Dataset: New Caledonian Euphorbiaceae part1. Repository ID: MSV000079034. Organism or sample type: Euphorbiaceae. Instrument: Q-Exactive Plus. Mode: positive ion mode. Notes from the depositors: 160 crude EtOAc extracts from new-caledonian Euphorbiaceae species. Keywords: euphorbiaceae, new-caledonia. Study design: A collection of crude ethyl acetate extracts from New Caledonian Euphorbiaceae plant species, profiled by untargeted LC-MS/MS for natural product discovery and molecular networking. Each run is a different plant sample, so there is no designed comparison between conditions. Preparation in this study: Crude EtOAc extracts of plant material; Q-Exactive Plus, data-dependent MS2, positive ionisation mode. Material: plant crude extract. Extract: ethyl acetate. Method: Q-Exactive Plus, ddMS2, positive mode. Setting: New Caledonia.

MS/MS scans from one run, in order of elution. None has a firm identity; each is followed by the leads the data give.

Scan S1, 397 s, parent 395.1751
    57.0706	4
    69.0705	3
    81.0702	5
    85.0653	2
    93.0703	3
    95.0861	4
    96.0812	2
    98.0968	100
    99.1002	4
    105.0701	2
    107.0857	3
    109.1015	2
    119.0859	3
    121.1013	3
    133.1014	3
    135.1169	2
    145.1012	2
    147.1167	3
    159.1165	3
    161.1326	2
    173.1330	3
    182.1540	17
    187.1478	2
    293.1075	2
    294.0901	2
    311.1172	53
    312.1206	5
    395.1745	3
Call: Fragments with one fitting formula: 98.0968 C6H12N+. No formula scored well. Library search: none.

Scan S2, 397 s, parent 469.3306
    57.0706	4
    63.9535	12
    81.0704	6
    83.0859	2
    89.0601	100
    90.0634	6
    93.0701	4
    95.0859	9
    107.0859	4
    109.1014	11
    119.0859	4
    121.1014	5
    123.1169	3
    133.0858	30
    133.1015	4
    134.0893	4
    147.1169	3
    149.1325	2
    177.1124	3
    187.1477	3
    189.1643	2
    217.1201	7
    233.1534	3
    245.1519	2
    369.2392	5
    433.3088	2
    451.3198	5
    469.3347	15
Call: Fragments with one fitting formula: 109.1014 C8H13+, 95.0859 C7H11+, 89.0601 C4H9O2+, 81.0704 C6H9+. Commonly read as 89.0601 (polyethylene glycol unit), though other structures fit. No formula scored well. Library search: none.

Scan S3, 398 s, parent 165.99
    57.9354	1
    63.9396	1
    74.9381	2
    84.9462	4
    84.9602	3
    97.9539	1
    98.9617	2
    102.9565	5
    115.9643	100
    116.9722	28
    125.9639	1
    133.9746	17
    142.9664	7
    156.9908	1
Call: Reads as inorganic or metal-containing ion.

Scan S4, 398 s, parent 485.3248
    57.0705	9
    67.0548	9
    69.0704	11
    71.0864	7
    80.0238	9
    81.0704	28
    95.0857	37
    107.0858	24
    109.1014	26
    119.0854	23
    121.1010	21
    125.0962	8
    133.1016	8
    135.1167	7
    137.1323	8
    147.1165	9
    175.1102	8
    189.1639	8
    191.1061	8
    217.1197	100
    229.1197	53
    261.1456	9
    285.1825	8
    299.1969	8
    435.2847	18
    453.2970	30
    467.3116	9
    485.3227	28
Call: Fragments with one fitting formula: 147.1165 C11H15+, 137.1323 C10H17+, 125.0962 C8H13O+, 119.0854 C9H11+, 109.1014 C8H13+, 107.0858 C8H11+, 95.0857 C7H11+, 81.0704 C6H9+, 69.0704 C5H9+, 67.0548 C5H7+, 57.0705 C4H9+. No formula scored well. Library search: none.

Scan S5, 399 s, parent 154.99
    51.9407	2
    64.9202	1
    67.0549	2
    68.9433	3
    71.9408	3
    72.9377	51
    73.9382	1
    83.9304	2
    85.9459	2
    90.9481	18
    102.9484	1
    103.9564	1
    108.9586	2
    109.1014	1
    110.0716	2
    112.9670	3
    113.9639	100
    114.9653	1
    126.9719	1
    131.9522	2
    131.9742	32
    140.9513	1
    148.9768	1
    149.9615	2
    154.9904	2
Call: Reads as inorganic or metal-containing ion.

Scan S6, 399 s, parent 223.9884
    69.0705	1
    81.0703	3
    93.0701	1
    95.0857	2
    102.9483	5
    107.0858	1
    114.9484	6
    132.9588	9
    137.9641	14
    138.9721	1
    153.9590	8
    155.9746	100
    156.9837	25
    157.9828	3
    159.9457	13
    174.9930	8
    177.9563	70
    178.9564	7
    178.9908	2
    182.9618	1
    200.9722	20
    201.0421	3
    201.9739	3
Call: Reads as inorganic or metal-containing ion.

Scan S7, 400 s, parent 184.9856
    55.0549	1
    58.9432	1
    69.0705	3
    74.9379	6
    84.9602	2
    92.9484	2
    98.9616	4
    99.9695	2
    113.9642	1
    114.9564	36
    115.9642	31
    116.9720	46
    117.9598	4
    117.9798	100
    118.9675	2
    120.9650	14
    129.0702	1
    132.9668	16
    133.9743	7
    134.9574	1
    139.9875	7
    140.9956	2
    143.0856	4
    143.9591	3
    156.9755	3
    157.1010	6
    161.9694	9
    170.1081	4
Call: Reads as inorganic or metal-containing ion.

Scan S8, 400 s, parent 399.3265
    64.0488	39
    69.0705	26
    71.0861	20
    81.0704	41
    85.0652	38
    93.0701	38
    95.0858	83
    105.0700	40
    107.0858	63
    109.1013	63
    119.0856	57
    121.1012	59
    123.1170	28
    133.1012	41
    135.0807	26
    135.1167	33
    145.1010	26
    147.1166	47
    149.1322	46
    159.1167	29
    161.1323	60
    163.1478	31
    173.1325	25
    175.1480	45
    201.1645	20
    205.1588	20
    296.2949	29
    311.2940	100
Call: Fragments with one fitting formula: 173.1325 C13H17+, 163.1478 C12H19+, 161.1323 C12H17+, 159.1167 C12H15+, 149.1322 C11H17+, 147.1166 C11H15+, 145.1010 C11H13+, 135.0807 C9H11O+, 123.1170 C9H15+, 119.0856 C9H11+, 109.1013 C8H13+, 107.0858 C8H11+, 105.0700 C8H9+, 95.0858 C7H11+, 93.0701 C7H9+, 85.0652 C5H9O+, 81.0704 C6H9+, 71.0861 C5H11+, 69.0705 C5H9+. No formula scored well. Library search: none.

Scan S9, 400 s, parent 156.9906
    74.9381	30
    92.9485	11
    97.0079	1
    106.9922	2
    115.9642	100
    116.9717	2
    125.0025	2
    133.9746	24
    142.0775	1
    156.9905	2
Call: Reads as inorganic or metal-containing ion.

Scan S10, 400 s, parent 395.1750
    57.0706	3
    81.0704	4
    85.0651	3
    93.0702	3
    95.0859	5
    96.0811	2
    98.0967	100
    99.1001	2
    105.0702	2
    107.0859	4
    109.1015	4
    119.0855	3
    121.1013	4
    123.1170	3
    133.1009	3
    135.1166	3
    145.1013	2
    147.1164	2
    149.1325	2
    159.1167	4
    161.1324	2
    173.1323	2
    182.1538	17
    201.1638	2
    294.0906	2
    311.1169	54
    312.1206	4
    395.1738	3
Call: Fragments with one fitting formula: 98.0967 C6H12N+. No formula scored well. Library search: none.

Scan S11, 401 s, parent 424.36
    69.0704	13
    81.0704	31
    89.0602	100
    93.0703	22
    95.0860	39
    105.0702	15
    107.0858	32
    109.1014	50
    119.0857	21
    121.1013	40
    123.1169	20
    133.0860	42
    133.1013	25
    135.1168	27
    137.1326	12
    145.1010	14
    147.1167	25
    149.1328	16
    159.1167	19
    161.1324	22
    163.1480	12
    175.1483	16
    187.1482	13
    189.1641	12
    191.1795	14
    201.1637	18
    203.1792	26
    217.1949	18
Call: Fragments with one fitting formula: 163.1480 C12H19+, 161.1324 C12H17+, 159.1167 C12H15+, 149.1328 C11H17+, 147.1167 C11H15+, 145.1010 C11H13+, 137.1326 C10H17+, 123.1169 C9H15+, 119.0857 C9H11+, 109.1014 C8H13+, 107.0858 C8H11+, 105.0702 C8H9+, 95.0860 C7H11+, 93.0703 C7H9+, 89.0602 C4H9O2+, 81.0704 C6H9+, 69.0704 C5H9+. Commonly read as 89.0602 (polyethylene glycol unit), though other structures fit. No formula scored well. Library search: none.

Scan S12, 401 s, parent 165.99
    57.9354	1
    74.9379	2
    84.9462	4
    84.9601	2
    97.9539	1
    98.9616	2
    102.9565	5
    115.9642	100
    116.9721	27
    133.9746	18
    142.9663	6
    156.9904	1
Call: Reads as inorganic or metal-containing ion.

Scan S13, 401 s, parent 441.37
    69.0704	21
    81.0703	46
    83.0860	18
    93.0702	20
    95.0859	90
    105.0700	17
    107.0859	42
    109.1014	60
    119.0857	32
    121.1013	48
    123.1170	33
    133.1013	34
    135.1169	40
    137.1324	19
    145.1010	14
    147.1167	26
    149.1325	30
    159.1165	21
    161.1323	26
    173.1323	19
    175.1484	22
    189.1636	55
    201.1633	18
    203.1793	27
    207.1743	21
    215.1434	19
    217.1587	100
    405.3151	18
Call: Fragments with one fitting formula: 173.1323 C13H17+, 161.1323 C12H17+, 159.1165 C12H15+, 149.1325 C11H17+, 147.1167 C11H15+, 145.1010 C11H13+, 137.1324 C10H17+, 123.1170 C9H15+, 119.0857 C9H11+, 109.1014 C8H13+, 107.0859 C8H11+, 105.0700 C8H9+, 95.0859 C7H11+, 93.0702 C7H9+, 83.0860 C6H11+, 81.0703 C6H9+, 69.0704 C5H9+. No formula scored well. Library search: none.

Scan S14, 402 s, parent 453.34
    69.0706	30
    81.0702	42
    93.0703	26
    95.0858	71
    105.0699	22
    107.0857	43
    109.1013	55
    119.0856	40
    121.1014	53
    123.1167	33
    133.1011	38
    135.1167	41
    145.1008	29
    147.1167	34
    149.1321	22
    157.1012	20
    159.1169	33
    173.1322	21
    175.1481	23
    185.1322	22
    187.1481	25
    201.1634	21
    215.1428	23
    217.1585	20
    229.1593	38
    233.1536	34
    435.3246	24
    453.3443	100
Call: Fragments with one fitting formula: 173.1322 C13H17+, 159.1169 C12H15+, 157.1012 C12H13+, 149.1321 C11H17+, 147.1167 C11H15+, 145.1008 C11H13+, 123.1167 C9H15+, 119.0856 C9H11+, 109.1013 C8H13+, 107.0857 C8H11+, 105.0699 C8H9+, 95.0858 C7H11+, 93.0703 C7H9+, 81.0702 C6H9+, 69.0706 C5H9+. No formula scored well. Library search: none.

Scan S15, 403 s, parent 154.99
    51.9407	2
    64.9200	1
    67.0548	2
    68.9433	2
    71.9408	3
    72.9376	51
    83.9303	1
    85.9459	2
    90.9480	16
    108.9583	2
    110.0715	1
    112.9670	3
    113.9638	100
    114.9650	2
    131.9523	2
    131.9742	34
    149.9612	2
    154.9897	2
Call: Reads as inorganic or metal-containing ion.
